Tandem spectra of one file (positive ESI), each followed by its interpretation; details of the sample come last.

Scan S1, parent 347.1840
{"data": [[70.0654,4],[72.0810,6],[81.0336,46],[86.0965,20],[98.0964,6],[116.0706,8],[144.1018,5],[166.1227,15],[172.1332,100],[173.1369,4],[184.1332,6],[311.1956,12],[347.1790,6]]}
Low-mass fragments fit 116.0706 C5H10NO2+, 98.0964 C6H12N+, 86.0965 C5H12N+, 81.0336 C5H5O+, 72.0810 C4H10N+. Eluted at 59 s.

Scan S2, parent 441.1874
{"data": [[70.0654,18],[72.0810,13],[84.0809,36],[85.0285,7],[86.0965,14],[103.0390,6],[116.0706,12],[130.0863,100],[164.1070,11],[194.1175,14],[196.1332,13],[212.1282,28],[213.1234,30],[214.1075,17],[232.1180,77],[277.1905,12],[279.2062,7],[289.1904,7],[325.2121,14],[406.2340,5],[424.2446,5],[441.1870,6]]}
Ranked ion formulas (unconfirmed): C20H29N2O9+ (score 0.50, explains 97%). Top candidate: [M+H]+ of C20H28N2O9. If C20H29N2O9+: peaks explained: 325.2121 C17H29N2O4+, 289.1904 C17H25N2O2+, 279.2062 C16H27N2O2+, 277.1905 C16H25N2O2+, 232.1180 C10H18NO5+, 214.1075 C10H16NO4+, 213.1234 C10H17N2O3+, 212.1282 C11H18NO3+, 196.1332 C11H18NO2+, 194.1175 C11H16NO2+, 164.1070 C10H14NO+, 130.0863 C6H12NO2+, 116.0706 C5H10NO2+, 103.0390 C4H7O3+, 86.0965 C5H12N+, 85.0285 C4H5O2+, 84.0809 C5H10N+, 72.0810 C4H10N+, 70.0654 C4H8N+. Eluted at 65 s.

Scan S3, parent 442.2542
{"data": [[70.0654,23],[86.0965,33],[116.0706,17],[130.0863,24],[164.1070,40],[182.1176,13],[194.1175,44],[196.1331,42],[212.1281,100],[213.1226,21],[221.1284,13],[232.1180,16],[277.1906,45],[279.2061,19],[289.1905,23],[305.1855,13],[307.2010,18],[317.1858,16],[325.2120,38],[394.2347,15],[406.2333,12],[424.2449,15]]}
Likely formula C21H35N3O7 ([M+H]+, ion C21H36N3O7+). (p = 0.85). Eluted at 69 s.
Annotated peaks: 424.2449 C21H34N3O6+ (H2O lost); 406.2333 C21H32N3O5+ (2 H2O lost); 394.2347 C20H32N3O5+ (CH4O2 lost); 325.2120 C17H29N2O4+; 317.1858 C18H25N2O3+; 307.2010 C17H27N2O3+; 305.1855 C17H25N2O3+; 289.1905 C17H25N2O2+; 279.2061 C16H27N2O2+; 277.1906 C16H25N2O2+; 232.1180 C10H18NO5+; 221.1284 C12H17N2O2+; 213.1226 C10H17N2O3+; 212.1281 C11H18NO3+; 196.1331 C11H18NO2+; 194.1175 C11H16NO2+; 182.1176 C10H16NO2+; 164.1070 C10H14NO+; 130.0863 C6H12NO2+; 116.0706 C5H10NO2+; 86.0965 C5H12N+; 70.0654 C4H8N+

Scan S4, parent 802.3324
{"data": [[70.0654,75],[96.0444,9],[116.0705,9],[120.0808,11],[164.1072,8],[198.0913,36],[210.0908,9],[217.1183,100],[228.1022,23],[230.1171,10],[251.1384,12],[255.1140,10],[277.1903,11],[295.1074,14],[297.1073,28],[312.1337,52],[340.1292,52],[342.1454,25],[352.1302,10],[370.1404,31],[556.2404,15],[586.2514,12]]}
Best ion formula, uncertain: C31H57NNaO21+. This ion alone may not settle the call. (p = 0.52). Eluted at 69 s.
Annotated peaks: 230.1171 C14H16NO2+; 228.1022 C14H14NO2+; 210.0908 C14H12NO+; 198.0913 C13H12NO+; 164.1072 C10H14NO+; 120.0808 C8H10N+; 116.0705 C5H10NO2+; 96.0444 C5H6NO+; 70.0654 C4H8N+

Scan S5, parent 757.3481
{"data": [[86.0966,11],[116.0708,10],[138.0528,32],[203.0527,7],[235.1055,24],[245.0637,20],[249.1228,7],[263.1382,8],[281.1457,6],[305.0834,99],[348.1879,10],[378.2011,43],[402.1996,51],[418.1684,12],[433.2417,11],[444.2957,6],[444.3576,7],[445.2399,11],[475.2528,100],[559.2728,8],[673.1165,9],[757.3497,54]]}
Neutral losses: C12H20O10 to 433.2417. Low-mass fragments fit 116.0708 C5H10NO2+, 86.0966 C5H12N+. Eluted at 69 s.

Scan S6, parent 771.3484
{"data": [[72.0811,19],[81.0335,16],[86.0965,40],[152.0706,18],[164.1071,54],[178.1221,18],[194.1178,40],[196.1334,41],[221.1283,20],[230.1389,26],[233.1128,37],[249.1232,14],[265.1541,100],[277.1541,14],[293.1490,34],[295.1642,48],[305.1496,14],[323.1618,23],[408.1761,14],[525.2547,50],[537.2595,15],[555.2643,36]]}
Low-mass fragments fit 86.0965 C5H12N+, 72.0811 C4H10N+. Eluted at 70 s.

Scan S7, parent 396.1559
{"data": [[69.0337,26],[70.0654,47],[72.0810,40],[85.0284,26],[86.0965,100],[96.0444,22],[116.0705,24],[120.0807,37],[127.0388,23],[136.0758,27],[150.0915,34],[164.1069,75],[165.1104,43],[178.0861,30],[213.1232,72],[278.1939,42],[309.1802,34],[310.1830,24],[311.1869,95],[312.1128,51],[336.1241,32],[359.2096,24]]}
Low-mass fragments fit 150.0915 C9H12NO+, 120.0807 C8H10N+, 116.0705 C5H10NO2+, 86.0965 C5H12N+, 85.0284 C4H5O2+, 72.0810 C4H10N+, 70.0654 C4H8N+, 69.0337 C4H5O+. Eluted at 72 s.

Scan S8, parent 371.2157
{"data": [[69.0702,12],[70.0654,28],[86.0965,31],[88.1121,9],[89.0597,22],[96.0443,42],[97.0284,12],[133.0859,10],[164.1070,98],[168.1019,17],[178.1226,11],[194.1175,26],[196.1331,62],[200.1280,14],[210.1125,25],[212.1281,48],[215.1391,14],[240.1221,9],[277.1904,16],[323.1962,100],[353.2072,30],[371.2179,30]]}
Best ion formula, uncertain: C18H31N2O6+. (p = 0.78). Eluted at 73 s.
Annotated peaks: 371.2179 precursor; 353.2072 C18H29N2O5+ (H2O lost); 323.1962 C17H27N2O4+ (CH4O2 lost); 277.1904 C16H25N2O2+ (C2H6O4 lost); 240.1221 C12H18NO4+; 215.1391 C10H19N2O3+; 212.1281 C11H18NO3+; 210.1125 C11H16NO3+; 200.1280 C10H18NO3+; 196.1331 C11H18NO2+; 194.1175 C11H16NO2+; 178.1226 C11H16NO+; 168.1019 C9H14NO2+; 164.1070 C10H14NO+; 97.0284 C5H5O2+; 96.0443 C5H6NO+; 89.0597 C4H9O2+; 88.1121 C5H14N+; 86.0965 C5H12N+; 70.0654 C4H8N+; 69.0702 C5H9+

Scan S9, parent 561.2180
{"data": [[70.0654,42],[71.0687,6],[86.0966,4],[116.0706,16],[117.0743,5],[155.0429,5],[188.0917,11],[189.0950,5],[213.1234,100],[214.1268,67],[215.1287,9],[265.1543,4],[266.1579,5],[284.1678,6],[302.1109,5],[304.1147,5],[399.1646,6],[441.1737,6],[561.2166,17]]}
Low-mass fragments fit 116.0706 C5H10NO2+, 70.0654 C4H8N+. Eluted at 73 s.

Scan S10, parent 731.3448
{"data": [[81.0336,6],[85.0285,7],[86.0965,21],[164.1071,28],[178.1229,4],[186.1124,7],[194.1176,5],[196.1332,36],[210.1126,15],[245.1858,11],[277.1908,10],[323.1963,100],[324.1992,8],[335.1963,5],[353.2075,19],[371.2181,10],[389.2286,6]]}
Low-mass fragments fit 86.0965 C5H12N+, 85.0285 C4H5O2+, 81.0336 C5H5O+. Eluted at 75 s.

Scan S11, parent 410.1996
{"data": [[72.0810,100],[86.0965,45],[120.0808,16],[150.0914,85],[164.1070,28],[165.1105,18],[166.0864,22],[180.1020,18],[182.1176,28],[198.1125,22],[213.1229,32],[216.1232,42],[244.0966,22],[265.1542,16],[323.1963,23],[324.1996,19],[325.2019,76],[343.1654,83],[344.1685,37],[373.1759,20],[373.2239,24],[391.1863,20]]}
Neutral losses: C3H2O3 to 324.1996. Low-mass fragments fit 120.0808 C8H10N+, 86.0965 C5H12N+, 72.0810 C4H10N+. Eluted at 78 s.

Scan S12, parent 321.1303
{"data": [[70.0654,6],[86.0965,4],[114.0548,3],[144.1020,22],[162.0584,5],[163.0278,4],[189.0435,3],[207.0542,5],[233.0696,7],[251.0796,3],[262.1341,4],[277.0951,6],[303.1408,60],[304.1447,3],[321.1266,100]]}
Low-mass fragments fit 114.0548 C5H8NO2+, 86.0965 C5H12N+, 70.0654 C4H8N+. Eluted at 79 s.

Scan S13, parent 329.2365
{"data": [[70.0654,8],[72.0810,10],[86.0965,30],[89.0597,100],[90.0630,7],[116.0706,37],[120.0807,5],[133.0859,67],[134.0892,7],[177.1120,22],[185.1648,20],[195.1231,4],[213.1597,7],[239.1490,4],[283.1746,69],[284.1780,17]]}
Low-mass fragments fit 120.0807 C8H10N+, 116.0706 C5H10NO2+, 89.0597 C4H9O2+, 86.0965 C5H12N+, 72.0810 C4H10N+, 70.0654 C4H8N+. Eluted at 80 s.

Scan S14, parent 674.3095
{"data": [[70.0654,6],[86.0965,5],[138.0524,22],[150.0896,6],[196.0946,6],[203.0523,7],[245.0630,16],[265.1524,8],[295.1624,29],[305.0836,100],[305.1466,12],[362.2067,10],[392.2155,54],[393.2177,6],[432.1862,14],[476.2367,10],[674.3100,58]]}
Low-mass fragments fit 86.0965 C5H12N+, 70.0654 C4H8N+. Eluted at 85 s.

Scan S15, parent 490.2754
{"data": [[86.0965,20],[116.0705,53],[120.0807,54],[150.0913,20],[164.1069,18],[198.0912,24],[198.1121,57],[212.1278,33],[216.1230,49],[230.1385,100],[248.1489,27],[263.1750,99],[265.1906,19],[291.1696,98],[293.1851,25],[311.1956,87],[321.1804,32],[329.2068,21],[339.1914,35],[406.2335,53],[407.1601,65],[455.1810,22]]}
Likely formula C22H39N3O9 ([M+H]+, ion C22H40N3O9+). Likely class: Carboxylic acids and derivatives. (p = 0.90). Eluted at 87 s.
Annotated peaks: 406.2335 C21H32N3O5+ (CH8O4 lost); 339.1914 C17H27N2O5+; 329.2068 C16H29N2O5+; 311.1956 C16H27N2O4+; 293.1851 C16H25N2O3+; 265.1906 C15H25N2O2+; 263.1750 C15H23N2O2+; 248.1489 C11H22NO5+; 230.1385 C11H20NO4+; 216.1230 C10H18NO4+; 212.1278 C11H18NO3+; 198.1121 C10H16NO3+; 198.0912 C13H12NO+; 164.1069 C10H14NO+; 150.0913 C9H12NO+; 120.0807 C8H10N+; 116.0705 C5H10NO2+; 86.0965 C5H12N+

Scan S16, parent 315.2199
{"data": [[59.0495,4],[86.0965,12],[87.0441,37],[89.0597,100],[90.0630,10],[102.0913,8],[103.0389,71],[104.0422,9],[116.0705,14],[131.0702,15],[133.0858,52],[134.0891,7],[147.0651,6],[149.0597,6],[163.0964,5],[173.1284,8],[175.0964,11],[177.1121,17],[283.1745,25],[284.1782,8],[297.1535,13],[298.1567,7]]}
Low-mass fragments fit 103.0389 C4H7O3+, 89.0597 C4H9O2+, 87.0441 C4H7O2+, 86.0965 C5H12N+. Eluted at 91 s.

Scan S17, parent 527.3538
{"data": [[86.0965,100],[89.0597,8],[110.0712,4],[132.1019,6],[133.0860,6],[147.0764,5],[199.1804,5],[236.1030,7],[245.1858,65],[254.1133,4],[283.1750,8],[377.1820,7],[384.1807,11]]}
Low-mass fragments fit 147.0764 C5H11N2O3+, 89.0597 C4H9O2+, 86.0965 C5H12N+. Eluted at 92 s.

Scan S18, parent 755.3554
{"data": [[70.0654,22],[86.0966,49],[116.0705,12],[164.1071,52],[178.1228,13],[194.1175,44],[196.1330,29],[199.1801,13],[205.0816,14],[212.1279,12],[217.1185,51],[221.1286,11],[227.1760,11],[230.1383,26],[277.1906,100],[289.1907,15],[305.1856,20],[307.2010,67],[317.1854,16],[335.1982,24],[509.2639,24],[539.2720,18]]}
Ranked ion formulas (unconfirmed): C31H55N4O17+ (score 0.63, explains 100%). Top candidate: [M+H]+ of C31H54N4O17. If C31H55N4O17+: fragments: 539.2720 C24H43O13+, 509.2639 C17H41N4O13+, 335.1982 C18H27N2O4+, 317.1854 C18H25N2O3+, 307.2010 C17H27N2O3+, 305.1856 C17H25N2O3+, 289.1907 C17H25N2O2+, 277.1906 C16H25N2O2+, 230.1383 C11H20NO4+, 227.1760 C12H23N2O2+, 221.1286 C12H17N2O2+, 217.1185 C9H17N2O4+, 212.1279 C11H18NO3+, 205.0816 C7H13N2O5+, 199.1801 C11H23N2O+, 196.1330 C11H18NO2+, 194.1175 C11H16NO2+, 178.1228 C11H16NO+, 164.1071 C10H14NO+, 116.0705 C5H10NO2+, 86.0966 C5H12N+, 70.0654 C4H8N+. Eluted at 94 s.

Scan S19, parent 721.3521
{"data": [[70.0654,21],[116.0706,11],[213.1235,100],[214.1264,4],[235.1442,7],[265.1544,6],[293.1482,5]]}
Low-mass fragments fit 116.0706 C5H10NO2+, 70.0654 C4H8N+. Eluted at 104 s.

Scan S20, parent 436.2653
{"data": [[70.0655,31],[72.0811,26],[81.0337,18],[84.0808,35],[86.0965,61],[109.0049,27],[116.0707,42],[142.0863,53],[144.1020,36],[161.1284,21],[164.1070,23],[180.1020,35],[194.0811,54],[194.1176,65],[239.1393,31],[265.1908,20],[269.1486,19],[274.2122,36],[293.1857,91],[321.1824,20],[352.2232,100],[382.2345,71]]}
Neutral losses: 3 H2O to 382.2345, C6H10O5 to 274.2122. Low-mass fragments fit 144.1020 C7H14NO2+, 116.0707 C5H10NO2+, 86.0965 C5H12N+, 84.0808 C5H10N+, 81.0337 C5H5O+, 72.0811 C4H10N+, 70.0655 C4H8N+. Ranked ion formulas (unconfirmed): C19H38N3O8+ (score 0.13, explains 93%). Eluted at 107 s.

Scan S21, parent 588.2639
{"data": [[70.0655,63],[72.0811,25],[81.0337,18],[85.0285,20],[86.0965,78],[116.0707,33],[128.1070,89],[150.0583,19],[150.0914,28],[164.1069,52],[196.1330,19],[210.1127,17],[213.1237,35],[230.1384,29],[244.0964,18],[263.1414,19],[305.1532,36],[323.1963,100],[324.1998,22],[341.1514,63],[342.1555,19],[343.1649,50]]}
Low-mass fragments fit 150.0914 C9H12NO+, 116.0707 C5H10NO2+, 86.0965 C5H12N+, 85.0285 C4H5O2+, 81.0337 C5H5O+, 72.0811 C4H10N+, 70.0655 C4H8N+. Eluted at 107 s.

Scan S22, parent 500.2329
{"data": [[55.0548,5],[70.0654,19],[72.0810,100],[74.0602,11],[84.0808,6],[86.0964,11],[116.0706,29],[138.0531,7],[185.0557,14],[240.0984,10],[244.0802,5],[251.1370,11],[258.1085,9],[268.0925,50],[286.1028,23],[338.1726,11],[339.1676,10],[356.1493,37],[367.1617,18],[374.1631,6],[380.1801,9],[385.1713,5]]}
Best ion formula, uncertain: C21H34N5O9+. (p = 0.69). Eluted at 110 s.
Annotated peaks: 385.1713 C16H25N4O7+; 380.1801 C18H26N3O6+; 367.1617 C16H23N4O6+; 286.1028 C11H16N3O6+; 268.0925 C11H14N3O5+; 258.1085 C10H16N3O5+; 240.0984 C10H14N3O4+; 185.0557 C7H9N2O4+; 116.0706 C5H10NO2+; 86.0964 C5H12N+; 84.0808 C5H10N+; 74.0602 C3H8NO+; 72.0810 C4H10N+; 70.0654 C4H8N+; 55.0548 C4H7+

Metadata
Sample origin: Homo sapiens
Mass spectrometer: Q Exactive
Study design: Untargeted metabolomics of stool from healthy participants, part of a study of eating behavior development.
Clinical group: healthy
Method: C18 RP-UHPLC, Q Exactive, positive mode
Extract: ethanol-water (9:1)
Material: stool
Title: SEED Group - Eating behavior development in infants
